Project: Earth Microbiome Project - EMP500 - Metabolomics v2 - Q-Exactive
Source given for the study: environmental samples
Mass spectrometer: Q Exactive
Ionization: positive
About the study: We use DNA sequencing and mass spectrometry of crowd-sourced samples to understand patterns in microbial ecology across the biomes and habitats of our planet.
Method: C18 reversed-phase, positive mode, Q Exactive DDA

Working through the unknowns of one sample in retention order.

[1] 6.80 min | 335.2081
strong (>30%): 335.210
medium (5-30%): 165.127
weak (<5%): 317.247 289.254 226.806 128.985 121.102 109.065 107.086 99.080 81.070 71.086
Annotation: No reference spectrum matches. Ranked ion formulas (unconfirmed): C17H27N4O3+ 0.11. By mass alone: 165.127 C11H17O+, 109.065 C7H9O+, 107.086 C8H11+, 99.080 C6H11O+, 81.070 C6H9+, 71.086 C5H11+.

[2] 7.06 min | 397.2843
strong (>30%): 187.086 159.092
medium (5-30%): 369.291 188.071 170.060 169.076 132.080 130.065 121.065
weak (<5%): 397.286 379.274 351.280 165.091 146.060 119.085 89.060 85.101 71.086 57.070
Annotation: [M+H-H2O]+ of C25H38N2O3; probably Trp-C14:0, CCCCCCCCCCCCCC(=O)NC(Cc1c[nH]c2ccccc12)C(=O)O or a near isomer. (p = 0.88).
Structure candidates for C25H38N2O3 [M+H-H2O]+, most likely first: Trp-C14:0, CCCCCCCCCCCCCC(=O)NC(Cc1c[nH]c2ccccc12)C(=O)O (0.28); not listed (0.72)
Peak assignments: m/z 397.286 C25H37N2O2+ (precursor); m/z 369.291 C24H37N2O+; m/z 351.280 C24H35N2+; m/z 188.071 C11H10NO2+; m/z 187.086 C11H11N2O+; m/z 170.060 C11H8NO+; m/z 169.076 C11H9N2+; m/z 159.092 C10H11N2+; m/z 132.080 C9H10N+; m/z 130.065 C9H8N+; m/z 121.065 C8H9O+

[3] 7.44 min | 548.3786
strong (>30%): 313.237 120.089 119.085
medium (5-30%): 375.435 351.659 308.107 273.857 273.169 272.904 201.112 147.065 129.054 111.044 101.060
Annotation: Tentative composition C28H54NO9+. Another ion of the same compound would help confirm this. (p = 0.63).
Peak assignments: m/z 313.237 C18H33O4+; m/z 273.169 C14H25O5+; m/z 201.112 C10H17O4+; m/z 147.065 C6H11O4+; m/z 129.054 C6H9O3+; m/z 119.085 C9H11+; m/z 111.044 C6H7O2+; m/z 101.060 C5H9O2+

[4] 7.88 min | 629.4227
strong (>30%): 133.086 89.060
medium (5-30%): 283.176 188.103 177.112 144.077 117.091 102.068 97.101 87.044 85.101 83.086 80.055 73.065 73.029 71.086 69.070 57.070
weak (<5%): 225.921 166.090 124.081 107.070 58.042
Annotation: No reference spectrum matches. Ranked ion formulas (unconfirmed): C30H57N6O8+ 0.33. By mass alone: 144.077 C5H10N3O2+, 133.086 C6H13O3+, 117.091 C6H13O2+, 97.101 C7H13+, 89.060 C4H9O2+, 87.044 C4H7O2+, 85.101 C6H13+, 83.086 C6H11+, 73.065 C4H9O+, 73.029 C3H5O2+, 71.086 C5H11+, 69.070 C5H9+.

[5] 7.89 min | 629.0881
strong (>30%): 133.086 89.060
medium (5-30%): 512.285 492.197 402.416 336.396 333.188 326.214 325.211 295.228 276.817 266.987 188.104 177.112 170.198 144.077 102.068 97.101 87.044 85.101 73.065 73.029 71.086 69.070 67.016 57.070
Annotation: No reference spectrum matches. No confident formula. By mass alone: 144.077 C5H10N3O2+, 133.086 C6H13O3+, 97.101 C7H13+, 89.060 C4H9O2+, 87.044 C4H7O2+, 85.101 C6H13+, 73.065 C4H9O+, 73.029 C3H5O2+, 71.086 C5H11+, 69.070 C5H9+.

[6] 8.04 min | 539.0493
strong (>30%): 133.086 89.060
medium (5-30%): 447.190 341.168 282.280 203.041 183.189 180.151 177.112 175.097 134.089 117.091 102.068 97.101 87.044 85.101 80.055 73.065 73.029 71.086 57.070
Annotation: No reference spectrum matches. Ranked ion formulas (unconfirmed): C16H20NaO19+ 0.15. By mass alone: 133.086 C6H13O3+, 117.091 C6H13O2+, 97.101 C7H13+, 89.060 C4H9O2+, 87.044 C4H7O2+, 85.101 C6H13+, 73.065 C4H9O+, 73.029 C3H5O2+, 71.086 C5H11+.

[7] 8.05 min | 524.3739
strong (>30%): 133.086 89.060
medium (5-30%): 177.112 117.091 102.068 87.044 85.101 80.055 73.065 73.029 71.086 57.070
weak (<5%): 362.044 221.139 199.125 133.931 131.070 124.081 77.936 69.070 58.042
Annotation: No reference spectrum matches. No confident formula. By mass alone: 133.086 C6H13O3+, 117.091 C6H13O2+, 89.060 C4H9O2+, 87.044 C4H7O2+, 85.101 C6H13+, 73.065 C4H9O+, 73.029 C3H5O2+, 71.086 C5H11+.

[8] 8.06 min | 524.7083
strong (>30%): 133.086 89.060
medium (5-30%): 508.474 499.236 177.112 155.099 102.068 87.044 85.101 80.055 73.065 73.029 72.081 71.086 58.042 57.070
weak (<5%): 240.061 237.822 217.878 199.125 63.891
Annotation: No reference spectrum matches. No confident formula. By mass alone: 133.086 C6H13O3+, 89.060 C4H9O2+, 87.044 C4H7O2+, 85.101 C6H13+, 73.065 C4H9O+, 73.029 C3H5O2+, 72.081 C4H10N+, 71.086 C5H11+, 57.070 C4H9+.

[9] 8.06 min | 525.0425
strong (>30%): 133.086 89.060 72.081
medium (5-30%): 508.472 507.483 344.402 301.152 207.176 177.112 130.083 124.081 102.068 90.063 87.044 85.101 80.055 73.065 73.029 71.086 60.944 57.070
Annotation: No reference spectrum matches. No confident formula. By mass alone: 133.086 C6H13O3+, 89.060 C4H9O2+, 87.044 C4H7O2+, 85.101 C6H13+, 73.065 C4H9O+, 73.029 C3H5O2+, 72.081 C4H10N+, 71.086 C5H11+.

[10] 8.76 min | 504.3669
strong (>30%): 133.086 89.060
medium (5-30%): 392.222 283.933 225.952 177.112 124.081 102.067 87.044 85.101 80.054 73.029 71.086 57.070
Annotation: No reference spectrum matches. No confident formula. By mass alone: 133.086 C6H13O3+, 89.060 C4H9O2+, 87.044 C4H7O2+, 85.101 C6H13+, 73.029 C3H5O2+, 71.086 C5H11+, 57.070 C4H9+.
